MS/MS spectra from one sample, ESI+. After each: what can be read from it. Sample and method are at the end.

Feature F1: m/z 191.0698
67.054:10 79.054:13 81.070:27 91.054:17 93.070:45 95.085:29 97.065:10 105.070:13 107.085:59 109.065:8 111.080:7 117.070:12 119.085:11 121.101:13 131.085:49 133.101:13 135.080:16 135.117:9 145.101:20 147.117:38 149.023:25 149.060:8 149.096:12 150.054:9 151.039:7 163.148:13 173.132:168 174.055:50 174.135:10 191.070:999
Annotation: Ion formula probably C11H11O3+. May be an in-source fragment. Elutes at 501 s.

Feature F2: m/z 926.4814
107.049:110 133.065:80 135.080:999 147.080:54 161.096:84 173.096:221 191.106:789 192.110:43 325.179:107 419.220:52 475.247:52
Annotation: Fragment formulas: 325.179 C21H25O3+, 191.106 C12H15O2+, 173.096 C12H13O+, 161.096 C11H13O+, 135.080 C9H11O+, 107.049 C7H7O+. [M+NH4]+ of C57H64O10; best candidate, uncertain: CC(C)(c1ccc(OCC(O)COc2ccc(C(C)(C)c3ccc(OCC4CO4)cc3)cc2)cc1)c1ccc(OCC(O)COc2ccc(C(C)(C)c3ccc(OCC4CO4)cc3)cc2)cc1. Class: Benzene and substituted derivatives. Elutes at 500 s.
Candidates for C57H64O10 [M+NH4]+, with the chance of each: CC(C)(c1ccc(OCC(O)COc2ccc(C(C)(C)c3ccc(OCC4CO4)cc3)cc2)cc1)c1ccc(OCC(O)COc2ccc(C(C)(C)c3ccc(OCC4CO4)cc3)cc2)cc1 0.65; none of these 0.35

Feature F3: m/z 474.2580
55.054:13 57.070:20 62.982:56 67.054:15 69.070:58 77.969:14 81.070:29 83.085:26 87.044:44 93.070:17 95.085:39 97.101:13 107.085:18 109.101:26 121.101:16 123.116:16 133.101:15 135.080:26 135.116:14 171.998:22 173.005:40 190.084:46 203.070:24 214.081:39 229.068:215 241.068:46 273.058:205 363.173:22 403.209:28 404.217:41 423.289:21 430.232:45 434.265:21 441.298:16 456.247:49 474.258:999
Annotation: Precursor loses H2O to 456.247. Small ions: 95.085 C7H11+, 87.044 C4H7O2+, 69.070 C5H9+. Elutes at 503 s.

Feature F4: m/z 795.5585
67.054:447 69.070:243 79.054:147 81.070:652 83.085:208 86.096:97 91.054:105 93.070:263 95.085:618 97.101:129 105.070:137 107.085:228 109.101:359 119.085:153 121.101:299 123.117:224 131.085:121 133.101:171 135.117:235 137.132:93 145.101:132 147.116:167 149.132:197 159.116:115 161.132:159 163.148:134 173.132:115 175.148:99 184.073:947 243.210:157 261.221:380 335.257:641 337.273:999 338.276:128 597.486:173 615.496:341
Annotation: Precursor loses C6H12O6 to 615.496. Small ions: 95.085 C7H11+, 81.070 C6H9+, 67.054 C5H7+. Elutes at 506 s.

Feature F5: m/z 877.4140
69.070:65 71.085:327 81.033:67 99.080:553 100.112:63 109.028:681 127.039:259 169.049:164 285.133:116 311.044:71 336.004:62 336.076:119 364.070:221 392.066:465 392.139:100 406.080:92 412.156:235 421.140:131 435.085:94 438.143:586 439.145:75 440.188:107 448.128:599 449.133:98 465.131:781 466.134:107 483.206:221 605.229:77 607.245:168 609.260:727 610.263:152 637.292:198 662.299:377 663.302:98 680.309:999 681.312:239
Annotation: Small ions: 109.028 C6H5O2+, 99.080 C6H11O+, 71.085 C5H11+. Elutes at 504 s.

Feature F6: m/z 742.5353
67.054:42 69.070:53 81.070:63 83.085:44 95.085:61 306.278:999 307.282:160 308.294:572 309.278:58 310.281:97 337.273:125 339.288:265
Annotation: Fragments: 339.288 C21H39O3+, 337.273 C21H37O3+, 308.294 C20H38NO+, 306.278 C20H36NO+. [M+H]+ of C41H76NO8P; a weak lead is LNAPE 18:1/N-18:2, CCCCCC=CCC=CCCCCCCCC(=O)NCCOP(=O)(O)OCC(O)COC(=O)CCCCCCCC=CCCCCCCCC or something close to it. Class: Glycerophospholipids. Elutes at 504 s.
Candidates for C41H76NO8P [M+H]+, with the chance of each: LNAPE 18:1/N-18:2, CCCCCC=CCC=CCCCCCCCC(=O)NCCOP(=O)(O)OCC(O)COC(=O)CCCCCCCC=CCCCCCCCC 0.56; none of these 0.44

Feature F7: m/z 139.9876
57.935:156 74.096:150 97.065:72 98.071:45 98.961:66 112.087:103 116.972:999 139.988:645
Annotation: Unknown. Elutes at 503 s.

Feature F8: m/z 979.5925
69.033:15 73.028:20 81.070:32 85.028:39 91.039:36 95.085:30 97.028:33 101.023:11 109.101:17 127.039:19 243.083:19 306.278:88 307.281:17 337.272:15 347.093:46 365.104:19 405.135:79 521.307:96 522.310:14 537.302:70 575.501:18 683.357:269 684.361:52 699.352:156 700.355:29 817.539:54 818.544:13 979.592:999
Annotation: Precursor loses C6H10O5 to 817.539. Small ions: 97.028 C5H5O2+, 91.039 C3H7O3+, 85.028 C4H5O2+. Elutes at 505 s.

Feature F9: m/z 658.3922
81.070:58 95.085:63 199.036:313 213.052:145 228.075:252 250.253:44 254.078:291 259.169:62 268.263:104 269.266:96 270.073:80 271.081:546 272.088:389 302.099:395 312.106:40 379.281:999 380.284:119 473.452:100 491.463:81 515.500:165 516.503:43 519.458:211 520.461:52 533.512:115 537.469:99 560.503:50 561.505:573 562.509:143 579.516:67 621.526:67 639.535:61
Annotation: Small ions: 95.085 C7H11+, 81.070 C6H9+. Elutes at 503 s.

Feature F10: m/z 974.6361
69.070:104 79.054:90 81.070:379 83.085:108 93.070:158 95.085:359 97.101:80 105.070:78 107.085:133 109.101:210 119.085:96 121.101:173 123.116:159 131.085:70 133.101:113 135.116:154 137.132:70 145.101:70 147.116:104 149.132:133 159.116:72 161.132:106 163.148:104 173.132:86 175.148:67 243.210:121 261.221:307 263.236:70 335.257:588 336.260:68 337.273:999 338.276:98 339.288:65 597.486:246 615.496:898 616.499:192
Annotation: Small ions: 109.101 C8H13+, 95.085 C7H11+, 81.070 C6H9+. Elutes at 505 s.

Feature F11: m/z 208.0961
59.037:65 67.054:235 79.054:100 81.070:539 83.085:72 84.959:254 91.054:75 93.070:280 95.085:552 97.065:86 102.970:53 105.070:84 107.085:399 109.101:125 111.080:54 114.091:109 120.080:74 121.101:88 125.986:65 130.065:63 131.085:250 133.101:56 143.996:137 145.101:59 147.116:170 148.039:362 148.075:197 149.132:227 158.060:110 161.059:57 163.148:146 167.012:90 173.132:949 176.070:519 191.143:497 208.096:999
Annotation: Ion formula probably C11H14NO3+. Elutes at 506 s.

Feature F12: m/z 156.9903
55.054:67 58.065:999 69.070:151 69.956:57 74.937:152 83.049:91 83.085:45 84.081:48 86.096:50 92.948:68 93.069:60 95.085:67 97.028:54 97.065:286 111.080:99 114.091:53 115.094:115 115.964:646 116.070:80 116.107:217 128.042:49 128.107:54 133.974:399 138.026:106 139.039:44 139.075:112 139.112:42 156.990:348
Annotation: No annotation. Elutes at 502 s.

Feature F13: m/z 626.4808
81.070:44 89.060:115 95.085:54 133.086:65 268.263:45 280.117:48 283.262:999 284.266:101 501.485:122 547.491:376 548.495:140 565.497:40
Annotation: [M+NH4]+ of C32H64O10; a weak lead is CCCCCCCCCCCCCCCC(=O)OCCOCCOCCOCCOCCOCCOCCOCCO or something close to it. Class: Fatty Acyls. This scan alone may not settle the call. Elutes at 501 s.
Candidates for C32H64O10 [M+NH4]+, with the chance of each: CCCCCCCCCCCCCCCC(=O)OCCOCCOCCOCCOCCOCCOCCOCCO 0.69; none of these 0.31

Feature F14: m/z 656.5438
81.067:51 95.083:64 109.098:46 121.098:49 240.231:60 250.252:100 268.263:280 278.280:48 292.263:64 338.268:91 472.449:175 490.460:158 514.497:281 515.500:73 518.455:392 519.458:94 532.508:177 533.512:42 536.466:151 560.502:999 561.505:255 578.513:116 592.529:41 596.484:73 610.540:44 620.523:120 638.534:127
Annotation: Main product ions: 560.502 C36H66NO3+, 514.497 C35H64NO+. Ion C38H74NO7+, likely [M+H]+ of C38H73NO7; structure open. Elutes at 504 s.

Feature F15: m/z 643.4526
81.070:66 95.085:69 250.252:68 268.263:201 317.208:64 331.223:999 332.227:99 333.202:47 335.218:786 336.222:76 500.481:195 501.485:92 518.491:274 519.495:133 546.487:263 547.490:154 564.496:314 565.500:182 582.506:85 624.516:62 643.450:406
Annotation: Small ions: 95.085 C7H11+, 81.070 C6H9+. Elutes at 500 s.

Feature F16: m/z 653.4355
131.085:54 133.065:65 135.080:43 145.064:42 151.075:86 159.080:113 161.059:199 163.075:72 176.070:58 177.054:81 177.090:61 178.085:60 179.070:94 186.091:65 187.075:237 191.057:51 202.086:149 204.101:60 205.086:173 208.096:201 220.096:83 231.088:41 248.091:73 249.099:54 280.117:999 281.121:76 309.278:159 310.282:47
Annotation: Candidate ion formulas, none certain: C35H61N2O9+ (96% of fragment height). Small ions: 131.085 C10H11+. Elutes at 505 s.

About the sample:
Organism: Alternaria
Instrument: Q Exactive
Extract: ethyl acetate
Material: fungal culture extract
Time: 3 weeks
Method: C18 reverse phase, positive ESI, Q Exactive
Study: Chemical and Genetic Fungal Diversity
